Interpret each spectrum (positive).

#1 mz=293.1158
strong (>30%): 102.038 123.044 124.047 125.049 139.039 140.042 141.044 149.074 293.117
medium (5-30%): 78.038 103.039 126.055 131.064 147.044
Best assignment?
Precursor loses C6H10O5 to 131.064. Small ions: 139.039 C7H7O3+, 126.055 C6H8NO2+, 123.044 C7H7O2+, 103.039 C4H7O3+. CE 27.5.

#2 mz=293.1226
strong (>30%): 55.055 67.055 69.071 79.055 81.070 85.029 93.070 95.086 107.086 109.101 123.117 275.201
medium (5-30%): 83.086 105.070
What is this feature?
Best ion formula, uncertain: C12H21O8+. CE 27.5.

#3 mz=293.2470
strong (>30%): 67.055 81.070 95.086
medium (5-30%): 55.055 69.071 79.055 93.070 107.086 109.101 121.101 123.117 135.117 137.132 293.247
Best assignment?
Tentatively the lipid FA 18:3 methyl ester (C19H32O2, [M+H]+). CE 27.5.

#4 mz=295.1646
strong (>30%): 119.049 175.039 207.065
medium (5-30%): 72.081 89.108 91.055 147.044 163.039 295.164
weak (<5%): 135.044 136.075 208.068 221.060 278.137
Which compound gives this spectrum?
Likely Sinapoylputrescine, COc1cc(C=CC(=O)NCCCCN)cc(OC)c1O (C15H22N2O4, [M+H]+). CE 27.5.
Possible structures for C15H22N2O4 [M+H]+ (probability): Sinapoylputrescine, COc1cc(C=CC(=O)NCCCCN)cc(OC)c1O: 75%; something else: 25%

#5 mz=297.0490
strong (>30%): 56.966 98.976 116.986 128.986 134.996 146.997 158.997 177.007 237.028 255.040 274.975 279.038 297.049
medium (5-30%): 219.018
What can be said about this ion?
Precursor loses C2H2O to 255.040, C2H4O2 to 237.028, C6H10O5 to 134.996, C6H12O6 to 116.986. CE 27.5.

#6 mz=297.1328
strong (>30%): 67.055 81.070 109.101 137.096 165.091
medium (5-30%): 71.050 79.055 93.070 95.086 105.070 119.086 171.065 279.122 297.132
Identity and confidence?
Precursor loses C5H8O4 to 165.091. C15H21O6+; most likely C15H20O6 as [M+H]+. No structure assigned. CE 27.5.

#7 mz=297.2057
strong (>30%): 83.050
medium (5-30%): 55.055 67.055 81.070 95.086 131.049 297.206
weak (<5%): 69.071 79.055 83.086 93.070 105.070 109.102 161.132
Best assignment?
Best ion formula, uncertain: C17H29O4+. CE 27.5.
Possible structures for C17H28O4 [M+H]+ (probability): 10-Deoxymethynolide, CCC1OC(=O)C(C)C(O)C(C)CC(C)C(=O)C=CC1C: 12%; CC(=O)OC1(C)CCC(C(C)CC(=O)C=C(C)C)CC1O (in silico): 5%; something else: 83%

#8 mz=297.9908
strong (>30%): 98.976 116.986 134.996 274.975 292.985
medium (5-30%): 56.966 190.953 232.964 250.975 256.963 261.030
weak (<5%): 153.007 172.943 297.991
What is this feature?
Reads as inorganic or metal-containing ion. CE 27.5.

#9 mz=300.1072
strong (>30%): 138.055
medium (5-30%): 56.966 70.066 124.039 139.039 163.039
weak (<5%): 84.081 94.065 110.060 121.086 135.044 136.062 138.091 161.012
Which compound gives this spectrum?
Precursor loses C6H10O5 to 138.055. C13H18NO7+; most likely C13H17NO7 as [M+H]+. No structure assigned. CE 27.5.

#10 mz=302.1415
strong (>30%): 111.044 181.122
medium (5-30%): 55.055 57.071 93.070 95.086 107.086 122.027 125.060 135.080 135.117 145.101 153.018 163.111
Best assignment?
Best ion formula, uncertain: C14H24NO4S+. CE 27.5.

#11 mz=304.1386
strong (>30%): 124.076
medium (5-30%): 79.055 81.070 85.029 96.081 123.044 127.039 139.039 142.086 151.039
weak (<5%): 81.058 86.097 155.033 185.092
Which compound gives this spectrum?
Precursor loses C6H10O5 to 142.086, C6H12O6 to 124.076. C13H22NO7+; most likely C13H21NO7 as [M+H]+. No structure assigned. CE 27.5.

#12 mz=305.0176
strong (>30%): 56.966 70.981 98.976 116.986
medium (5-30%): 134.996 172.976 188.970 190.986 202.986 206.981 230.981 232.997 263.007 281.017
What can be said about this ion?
Likely calcium adduct ion: CaC9H13O9+. CE 27.5.

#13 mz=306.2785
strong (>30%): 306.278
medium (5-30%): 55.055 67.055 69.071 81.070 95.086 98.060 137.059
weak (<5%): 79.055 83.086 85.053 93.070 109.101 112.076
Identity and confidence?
C20H36NO+; most likely C20H35NO as [M+H]+. No structure assigned. CE 27.5.
Possible structures for C20H35NO [M+H]+ (probability): 2-[(8Z,11Z)-heptadeca-8,11-dienyl]-4,5-dihydro-1,3-oxazole, CCCCCC=CCC=CCCCCCCCC1=NCCO1: 49%; something else: 51%

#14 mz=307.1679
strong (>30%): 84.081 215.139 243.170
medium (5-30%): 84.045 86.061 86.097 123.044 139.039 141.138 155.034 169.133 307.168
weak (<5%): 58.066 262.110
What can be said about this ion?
Small ions: 169.133 C9H17N2O+, 141.138 C8H17N2+, 123.044 C7H7O2+, 86.097 C5H12N+, 86.061 C4H8NO+, 84.081 C5H10N+, 84.045 C4H6NO+. Commonly read as 84.081 (lysine or pipecolate immonium), 84.045 (glutamate or glutamine fragment), though other structures fit. Ranked ion formulas (unconfirmed): C13H27N2O4S+ (94% of fragment height). CE 27.5.

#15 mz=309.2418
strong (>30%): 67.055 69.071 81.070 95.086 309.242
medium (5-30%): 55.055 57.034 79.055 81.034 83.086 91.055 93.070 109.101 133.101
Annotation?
Tentatively the lipid MG 16:2 (C19H34O4, [M+H-H2O]+). CE 27.5.

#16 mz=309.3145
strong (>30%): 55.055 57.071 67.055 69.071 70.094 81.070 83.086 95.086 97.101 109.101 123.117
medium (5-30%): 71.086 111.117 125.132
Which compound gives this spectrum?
Tentatively the lipid FOH 21:2 (C21H40O, [M+H]+). CE 27.5.

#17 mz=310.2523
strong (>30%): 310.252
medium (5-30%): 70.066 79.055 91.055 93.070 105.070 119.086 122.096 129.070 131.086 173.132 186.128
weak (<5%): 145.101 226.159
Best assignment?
Best ion formula, uncertain: C22H32N+. CE 27.5.

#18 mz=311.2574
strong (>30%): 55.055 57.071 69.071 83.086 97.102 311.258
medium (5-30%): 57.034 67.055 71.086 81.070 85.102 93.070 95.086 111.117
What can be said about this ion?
Tentatively the lipid MG 16:1 (C19H36O4, [M+H-H2O]+). CE 27.5.

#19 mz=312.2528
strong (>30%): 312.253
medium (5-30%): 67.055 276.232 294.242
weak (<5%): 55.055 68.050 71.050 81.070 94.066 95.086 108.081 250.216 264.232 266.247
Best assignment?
Precursor loses H2O to 294.242, 2 H2O to 276.232, CH2O2 to 266.247. C18H34NO3+; most likely C18H33NO3 as [M+H]+. No structure assigned. CE 27.5.

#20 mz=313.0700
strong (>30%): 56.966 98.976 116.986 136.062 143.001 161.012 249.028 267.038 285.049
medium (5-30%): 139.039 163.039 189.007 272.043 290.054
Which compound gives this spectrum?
Likely calcium adduct ion: CaC11H17N2O6+. CE 27.5.

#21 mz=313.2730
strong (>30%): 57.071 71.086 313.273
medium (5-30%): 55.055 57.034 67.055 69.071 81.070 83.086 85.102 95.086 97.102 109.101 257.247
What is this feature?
Probably MG 16:0, C19H38O4, as [M+H-H2O]+. CE 27.5.

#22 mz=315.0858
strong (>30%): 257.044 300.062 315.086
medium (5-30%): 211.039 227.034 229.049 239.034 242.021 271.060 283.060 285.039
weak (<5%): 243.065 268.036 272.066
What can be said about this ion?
Precursor loses CH4O to 283.060. Tentatively 3'-Hydroxy-8-O-methylretusin, COc1ccc(-c2coc3c(OC)c(O)ccc3c2=O)cc1O or a related isomer (C17H14O6, [M+H]+). CE 27.5.

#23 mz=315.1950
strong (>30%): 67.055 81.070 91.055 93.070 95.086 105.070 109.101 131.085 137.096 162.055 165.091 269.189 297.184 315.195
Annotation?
Precursor loses H2O to 297.184, CH2O2 to 269.189. Composition C20H27O3+; not identified further. CE 27.5.

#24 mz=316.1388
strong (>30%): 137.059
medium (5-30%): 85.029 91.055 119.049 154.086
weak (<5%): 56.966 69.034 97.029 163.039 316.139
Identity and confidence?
Precursor loses C6H10O5 to 154.086. Tentatively NCCc1ccc(O)c(OC2OC(CO)C(O)C(O)C2O)c1 or a related isomer (C14H21NO7, [M+H]+). Class: Organooxygen compounds. CE 27.5.
Possible structures for C14H21NO7 [M+H]+ (probability): NCCc1ccc(O)c(OC2OC(CO)C(O)C(O)C2O)c1: 34%; something else: 66%

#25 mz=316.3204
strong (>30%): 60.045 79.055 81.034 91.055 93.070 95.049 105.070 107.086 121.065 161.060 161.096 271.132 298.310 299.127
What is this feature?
Precursor loses H2O to 298.310. Best ion formula, uncertain: C19H42NO2+. CE 27.5.

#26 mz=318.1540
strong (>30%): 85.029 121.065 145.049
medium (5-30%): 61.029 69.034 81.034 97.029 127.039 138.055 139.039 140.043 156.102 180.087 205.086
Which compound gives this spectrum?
Tentatively Salidroside, OCC1OC(OCCc2ccc(O)cc2)C(O)C(O)C1O or a related isomer (C14H20O7, [M+NH4]+). CE 27.5.
Possible structures for C14H20O7 [M+NH4]+ (probability): Salidroside, OCC1OC(OCCc2ccc(O)cc2)C(O)C(O)C1O: 66%; OCCc1ccc(OC2OC(CO)C(O)C(O)C2O)cc1: 9%; something else: 25%

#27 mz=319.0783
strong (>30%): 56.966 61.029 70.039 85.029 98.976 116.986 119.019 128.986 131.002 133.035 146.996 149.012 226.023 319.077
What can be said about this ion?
Small ions: 85.029 C4H5O2+, 70.039 C2H4N3+. CE 27.5.

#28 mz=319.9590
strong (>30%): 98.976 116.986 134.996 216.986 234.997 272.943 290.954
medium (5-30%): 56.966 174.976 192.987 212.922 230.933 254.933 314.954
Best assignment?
Reads as inorganic or metal-containing ion. CE 27.5.

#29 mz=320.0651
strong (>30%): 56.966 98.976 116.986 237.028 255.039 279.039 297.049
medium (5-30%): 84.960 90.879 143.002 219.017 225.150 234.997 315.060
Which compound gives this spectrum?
Likely calcium adduct ion: CaC10H18NO8+. CE 27.5.

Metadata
Organism listed for the study: Dioscorea bulbifera
Acquired on: Q Exactive
Project: Reference metabolome of Dioscorea bulbifera, several tissues, redundant spectra removed
